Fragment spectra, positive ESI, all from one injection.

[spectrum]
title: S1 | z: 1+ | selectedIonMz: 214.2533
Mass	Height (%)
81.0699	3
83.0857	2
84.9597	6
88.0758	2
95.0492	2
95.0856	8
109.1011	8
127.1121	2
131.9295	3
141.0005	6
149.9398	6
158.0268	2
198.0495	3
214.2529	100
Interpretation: The ion is C14H32N+. A better scan would help confirm this. RT 100 s.

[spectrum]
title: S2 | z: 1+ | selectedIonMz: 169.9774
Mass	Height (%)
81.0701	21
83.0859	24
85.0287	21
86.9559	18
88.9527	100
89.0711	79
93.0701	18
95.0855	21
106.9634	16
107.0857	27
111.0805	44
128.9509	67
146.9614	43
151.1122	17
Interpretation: Reads as inorganic or metal-containing ion. A better scan would help confirm this. Estimated probability 0.78. RT 102 s.

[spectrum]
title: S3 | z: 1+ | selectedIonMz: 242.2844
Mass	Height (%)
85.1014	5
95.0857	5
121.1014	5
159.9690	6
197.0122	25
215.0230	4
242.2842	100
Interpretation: Best ion formula, uncertain: C16H36N+. RT 102 s.

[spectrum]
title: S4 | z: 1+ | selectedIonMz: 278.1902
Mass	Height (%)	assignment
80.9481	14
84.0809	7	C5H10N+
90.9766	5
91.0543	25	C7H7+
105.0700	23	C8H9+
117.0700	19	C9H9+
149.0235	72
155.0856	7	C12H11+
191.0855	11	C15H11+ (C5H13N lost)
205.1012	6	C16H13+ (C4H11N lost)
218.1096	5
233.1326	37	C18H17+ (C2H7N lost)
234.1361	10
278.1899	100	C20H24N+ (precursor)
Interpretation: The ion is C20H24N+. Likely class: Dibenzocycloheptenes. Estimated probability 1.00. RT 102 s.

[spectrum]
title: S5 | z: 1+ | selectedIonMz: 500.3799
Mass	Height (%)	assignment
99.0809	2
101.0960	2
115.0755	9	C6H11O2+
117.0911	100	C6H13O2+
118.0944	3
175.1329	39	C9H19O3+
176.1367	3
233.1752	13	C12H25O4+
240.0207	1
251.1855	5	C12H27O5+
291.2167	2
447.3467	3
483.3512	8	C24H51O9+ (NH3 lost)
484.3575	2
Interpretation: Tentatively PPG (8), CC(O)COC(C)COC(C)COC(C)COC(C)COC(C)COC(C)COC(C)CO (C24H50O9, [M+NH4]+). Likely class: Organooxygen compounds. Estimated probability 0.51. RT 103 s.
Candidates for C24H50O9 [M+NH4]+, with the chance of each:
PPG (8), CC(O)COC(C)COC(C)COC(C)COC(C)COC(C)COC(C)COC(C)CO 51%
OCCCOCCCOCCCOCCCOCCCOCCCOCCCOCCCO 5%
CC(O)COC(C)COC(C)COC(C)COCC(C)OCC(C)OCC(C)OCC(C)O 4%
not listed 40%

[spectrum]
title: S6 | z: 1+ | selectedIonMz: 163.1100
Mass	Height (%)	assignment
84.9597	3
100.0244	9
105.0336	10	C7H5O+ (C4H10 lost)
107.0492	100	C7H7O+ (C4H8 lost)
108.0525	7
118.0350	3
121.0163	4
135.0805	56	C9H11O+ (C2H4 lost)
136.0842	7
139.0271	3
139.9821	8
140.0300	3
145.0647	5
163.1119	34	C11H15O+ (precursor)
Interpretation: Likely formula C11H14O ([M+H]+, ion C11H15O+). Estimated probability 0.88. RT 103 s.

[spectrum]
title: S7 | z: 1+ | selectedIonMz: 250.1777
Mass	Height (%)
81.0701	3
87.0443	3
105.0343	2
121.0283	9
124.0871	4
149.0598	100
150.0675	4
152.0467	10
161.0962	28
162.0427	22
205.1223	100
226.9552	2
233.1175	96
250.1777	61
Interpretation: The ion is C13H25NNaO2+. Another ion of the same compound would help confirm this. Some main peaks are unassigned, so the spectrum may be mixed. RT 104 s.

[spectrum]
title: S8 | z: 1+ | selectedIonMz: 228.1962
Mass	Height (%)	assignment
81.0700	38	C6H9+
83.0857	39	C6H11+
84.9597	37
90.9767	82
95.0855	100	C7H11+
97.1013	29	C7H13+
109.1013	72	C8H13+
133.1012	18	C10H13+ (C3H13NO2 lost)
159.0078	35
163.9645	27
175.1480	64	C13H19+ (2 H2O + NH3 lost)
177.0186	30
187.0033	31
193.1590	31	C13H21O+ (H2O + NH3 lost)
Interpretation: Best ion formula, uncertain: C13H26NO2+. Estimated probability 0.78. RT 105 s.

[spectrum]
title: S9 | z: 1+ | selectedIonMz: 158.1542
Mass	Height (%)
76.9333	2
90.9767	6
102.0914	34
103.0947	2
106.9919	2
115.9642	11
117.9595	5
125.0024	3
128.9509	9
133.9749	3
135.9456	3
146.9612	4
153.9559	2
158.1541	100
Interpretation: Likely formula C9H19NO ([M+H]+, ion C9H20NO+). RT 107 s.

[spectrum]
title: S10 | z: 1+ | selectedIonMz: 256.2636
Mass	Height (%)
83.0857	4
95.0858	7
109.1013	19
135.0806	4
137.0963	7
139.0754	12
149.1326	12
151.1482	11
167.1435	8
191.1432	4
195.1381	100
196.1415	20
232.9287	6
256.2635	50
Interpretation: The ion is C16H34NO+. A better scan would help confirm this. Some main peaks are unassigned, so the spectrum may be mixed. RT 107 s.

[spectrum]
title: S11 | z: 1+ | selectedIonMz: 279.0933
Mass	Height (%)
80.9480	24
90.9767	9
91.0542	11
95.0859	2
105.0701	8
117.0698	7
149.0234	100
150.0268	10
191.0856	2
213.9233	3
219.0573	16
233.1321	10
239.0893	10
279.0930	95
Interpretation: The ion is C18H16OP+. Some main peaks are unassigned, so the spectrum may be mixed. RT 108 s.

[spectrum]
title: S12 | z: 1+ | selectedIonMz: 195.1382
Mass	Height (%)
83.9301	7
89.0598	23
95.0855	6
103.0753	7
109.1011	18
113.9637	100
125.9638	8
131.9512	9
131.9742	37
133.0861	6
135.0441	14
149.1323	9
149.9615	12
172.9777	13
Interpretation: Likely formula C12H18O2 ([M+H]+, ion C12H19O2+). Some main peaks are unassigned, so the spectrum may be mixed. RT 108 s.

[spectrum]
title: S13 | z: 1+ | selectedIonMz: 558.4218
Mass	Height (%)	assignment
99.0804	4	C6H11O+
101.0962	4	C6H13O+
115.0757	11	C6H11O2+
117.0910	100	C6H13O2+
118.0944	7
175.1330	41	C9H19O3+
176.1365	4
233.1748	15	C12H25O4+
234.1793	1
251.1857	2
291.2156	4	C15H31O5+
447.3463	6
448.3484	1
541.3938	3
Interpretation: Tentatively PPG (9), CC(O)COC(C)COC(C)COC(C)COC(C)COC(C)COC(C)COC(C)COC(C)CO or a related isomer (C27H56O10, [M+NH4]+). Likely class: Organooxygen compounds. Estimated probability 0.66. RT 109 s.
Candidates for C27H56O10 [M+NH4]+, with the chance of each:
PPG (9), CC(O)COC(C)COC(C)COC(C)COC(C)COC(C)COC(C)COC(C)COC(C)CO 34%
not listed 66%

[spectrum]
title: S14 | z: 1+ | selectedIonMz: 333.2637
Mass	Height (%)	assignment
81.0701	52	C6H9+
85.1013	20	C6H13+
95.0856	42	C7H11+
109.1013	33	C8H13+
113.0962	24	C7H13O+
121.1011	20	C9H13+
123.1171	17	C9H15+
127.1118	22	C8H15O+
133.1013	16	C10H13+
135.1167	25	C10H15+
147.1169	14	C11H15+
187.1327	16	C10H19O3+
279.2315	100	C18H31O2+ (3 H2O lost)
280.2355	19
Interpretation: Likely formula C18H36O5 ([M+H]+, ion C18H37O5+). Likely class: Fatty Acyls. Estimated probability 1.00. RT 110 s.
Candidates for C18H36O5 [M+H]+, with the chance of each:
9,11,12-trihydroxyoctadecanoic acid, CCCCCCC(O)C(O)CC(O)CCCCCCCC(=O)O 9%
10,11,12-trihydroxyoctadecanoic acid, CCCCCCC(O)C(O)C(O)CCCCCCCCC(=O)O 6%
9,10,12-trihydroxyoctadecanoic acid, CCCCCCC(O)CC(O)C(O)CCCCCCCC(=O)O 5%
not listed 80%

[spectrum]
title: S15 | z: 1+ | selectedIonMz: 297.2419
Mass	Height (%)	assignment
81.0699	29	C6H9+
95.0856	35	C7H11+
107.0854	15	C8H11+
109.1014	33	C8H13+
113.0959	21	C7H13O+
121.1012	14	C9H13+
127.1119	14	C8H15O+
135.1169	18	C10H15+
195.1379	19	C12H19O2+
204.9340	20
232.9284	100
250.9398	55
279.2312	59	C18H31O2+ (H2O lost)
280.2349	14
Interpretation: The ion is C18H33O3+. Estimated probability 0.97. RT 111 s.

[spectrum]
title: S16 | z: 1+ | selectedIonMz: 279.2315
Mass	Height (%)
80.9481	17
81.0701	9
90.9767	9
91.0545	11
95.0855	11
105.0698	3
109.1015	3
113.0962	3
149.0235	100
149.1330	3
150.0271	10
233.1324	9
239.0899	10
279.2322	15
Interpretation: The ion is C18H31O2+. Some main peaks are unassigned, so the spectrum may be mixed. RT 111 s.

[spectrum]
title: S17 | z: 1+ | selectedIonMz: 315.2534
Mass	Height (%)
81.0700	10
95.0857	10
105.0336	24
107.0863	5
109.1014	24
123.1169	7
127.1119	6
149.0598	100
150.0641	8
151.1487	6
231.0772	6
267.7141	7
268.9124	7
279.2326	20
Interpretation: Best ion formula, uncertain: C18H35O4+. RT 111 s.

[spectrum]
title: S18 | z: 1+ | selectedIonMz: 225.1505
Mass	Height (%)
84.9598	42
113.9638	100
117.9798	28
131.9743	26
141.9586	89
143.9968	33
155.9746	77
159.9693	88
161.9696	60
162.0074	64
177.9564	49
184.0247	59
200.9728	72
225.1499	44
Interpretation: Formula: undetermined. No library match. RT 111 s.

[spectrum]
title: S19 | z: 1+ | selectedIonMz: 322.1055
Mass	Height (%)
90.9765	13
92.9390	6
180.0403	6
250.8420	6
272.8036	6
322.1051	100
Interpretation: Best ion formula, uncertain: C17H17NNaO4+. RT 112 s.

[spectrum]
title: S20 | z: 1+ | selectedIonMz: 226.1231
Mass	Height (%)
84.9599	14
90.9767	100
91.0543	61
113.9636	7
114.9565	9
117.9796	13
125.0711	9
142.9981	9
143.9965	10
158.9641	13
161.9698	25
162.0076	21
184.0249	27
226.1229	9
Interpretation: Best ion formula, uncertain: C15H16NO+. Some main peaks are unassigned, so the spectrum may be mixed. RT 114 s.

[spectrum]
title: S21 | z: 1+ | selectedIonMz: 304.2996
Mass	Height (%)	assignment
90.9766	11
91.0543	41	C7H7+
92.0573	1
101.0709	4
111.1164	1
113.0599	2
126.0909	1
132.8956	1
133.1019	1
180.1019	30
212.2375	21	C14H30N+ (C7H8 lost)
213.2411	4
253.2601	1
304.2994	100	C21H38N+ (precursor)
Interpretation: Tentatively Benzododecinium, CCCCCCCCCCCC[N+](C)(C)Cc1ccccc1 or a related isomer (C21H38N, [M]+). Likely class: Benzene and substituted derivatives. Estimated probability 0.58. RT 115 s.
Candidates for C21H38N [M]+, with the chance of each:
Benzododecinium, CCCCCCCCCCCC[N+](C)(C)Cc1ccccc1 58%
not listed 42%

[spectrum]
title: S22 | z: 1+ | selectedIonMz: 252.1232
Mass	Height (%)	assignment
80.9479	10
95.0856	5	C7H11+
98.9842	21
104.1068	3
107.0857	3
112.0851	3
143.1558	3
152.0067	6
152.0468	6
196.0605	72	C9H10NO4+ (C4H8 lost)
197.0636	5
224.0921	74	C11H14NO4+ (C2H4 lost)
225.0949	3
252.1230	100	C13H18NO4+ (precursor)
Interpretation: [M+H]+ of C13H17NO4, probably CCOC(=O)c1cc(C(=O)OCC)c(C)nc1C. Likely class: Pyridines and derivatives. Estimated probability 0.70. RT 117 s.
Candidates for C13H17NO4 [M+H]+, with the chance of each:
CCOC(=O)c1cc(C(=O)OCC)c(C)nc1C 70%
diethyl 2-ethylpyridine-3,5-dicarboxylate, CCOC(=O)c1cnc(CC)c(C(=O)OCC)c1 8%
not listed 22%

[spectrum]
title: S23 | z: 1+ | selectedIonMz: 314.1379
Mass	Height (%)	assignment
212.1071	1
268.0966	100	C16H14NO3+ (C2H6O lost)
269.0998	19
286.1069	19	C16H16NO4+ (C2H4 lost)
287.1102	4
314.1378	1	C18H20NO4+ (precursor)
Interpretation: [M+H]+ of C18H19NO4, probably Coumarin 314, CCOC(=O)c1cc2cc3c4c(c2oc1=O)CCCN4CCC3. Likely class: Coumarins and derivatives. Estimated probability 0.72. RT 119 s.
Candidates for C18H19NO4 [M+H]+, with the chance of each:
Coumarin 314, CCOC(=O)c1cc2cc3c4c(c2oc1=O)CCCN4CCC3 72%
not listed 28%

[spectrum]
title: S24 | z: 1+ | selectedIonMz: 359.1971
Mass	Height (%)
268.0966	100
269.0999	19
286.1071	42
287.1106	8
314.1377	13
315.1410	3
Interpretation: Best ion formula, uncertain: C20H27N2O4+. Some main peaks are unassigned, so the spectrum may be mixed. RT 119 s.

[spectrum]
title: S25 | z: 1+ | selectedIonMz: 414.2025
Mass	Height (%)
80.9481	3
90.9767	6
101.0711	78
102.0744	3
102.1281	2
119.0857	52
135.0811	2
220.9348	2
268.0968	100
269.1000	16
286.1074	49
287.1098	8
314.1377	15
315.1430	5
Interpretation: Formula candidates: C22H28N3O5+ (76% of fragment height). Top candidate: [M+H]+ of C22H27N3O5. Under C22H28N3O5+: fragments: 314.1377 C18H20NO4+, 286.1074 C16H16NO4+, 268.0968 C16H14NO3+, 119.0857 C9H11+, 101.0711 C4H9N2O+. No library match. RT 120 s.

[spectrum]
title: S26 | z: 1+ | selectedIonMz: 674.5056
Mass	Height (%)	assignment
87.0442	2
97.0649	2
99.0805	6	C6H11O+
101.0962	5	C6H13O+
115.0754	12	C6H11O2+
117.0911	100	C6H13O2+
118.0942	4
175.1330	39	C9H19O3+
176.1366	4
233.1749	14	C12H25O4+
234.1783	2
291.2167	3
447.3460	8
448.3520	2
Interpretation: [M+NH4]+ of C33H68O12; probably PPG (11), CC(O)COC(C)COC(C)COC(C)COC(C)COC(C)COC(C)COC(C)COC(C)COC(C)COC(C)CO or a near isomer. Likely class: Organooxygen compounds. Estimated probability 0.80. RT 120 s.
Candidates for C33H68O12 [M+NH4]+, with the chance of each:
PPG (11), CC(O)COC(C)COC(C)COC(C)COC(C)COC(C)COC(C)COC(C)COC(C)COC(C)COC(C)CO 36%
not listed 64%

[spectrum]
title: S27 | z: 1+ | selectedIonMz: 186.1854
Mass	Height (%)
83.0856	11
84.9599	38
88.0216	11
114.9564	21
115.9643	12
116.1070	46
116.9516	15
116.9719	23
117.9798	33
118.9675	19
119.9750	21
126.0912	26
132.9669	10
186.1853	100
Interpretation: Likely formula C11H23NO ([M+H]+, ion C11H24NO+). Some main peaks are unassigned, so the spectrum may be mixed. RT 123 s.

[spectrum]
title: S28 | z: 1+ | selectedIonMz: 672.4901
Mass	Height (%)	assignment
87.0439	6	C4H7O2+
97.0652	11	C6H9O+
112.1379	5
115.0754	100	C6H11O2+
117.0911	95	C6H13O2+
118.0943	6
175.1334	39	C9H19O3+
176.7832	5
198.2005	5
233.1742	6	C12H25O4+
325.2866	6
409.9875	6
433.0320	5
447.3459	7
Interpretation: Likely formula C33H66O12 ([M+NH4]+, ion C33H70NO12+). Estimated probability 0.84. RT 124 s.
Candidates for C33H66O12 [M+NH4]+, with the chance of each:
CC(O)COC(C)COC(C)COC(C)COC(C)COC(C)COC(C)COC(C)COC(C)COC(C)COCC1CO1 (in silico) 13%
not listed 87%

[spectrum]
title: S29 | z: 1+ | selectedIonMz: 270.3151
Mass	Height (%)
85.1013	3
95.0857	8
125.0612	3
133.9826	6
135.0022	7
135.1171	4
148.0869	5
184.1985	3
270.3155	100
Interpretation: The ion is C18H40N+. RT 125 s.

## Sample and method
Acquired on: Q Exactive
Study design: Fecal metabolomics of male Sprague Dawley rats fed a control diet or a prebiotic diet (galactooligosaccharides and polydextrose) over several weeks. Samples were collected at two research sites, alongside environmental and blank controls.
Sample metadata: run type: blank
Data set: ONR RatStudy
Repository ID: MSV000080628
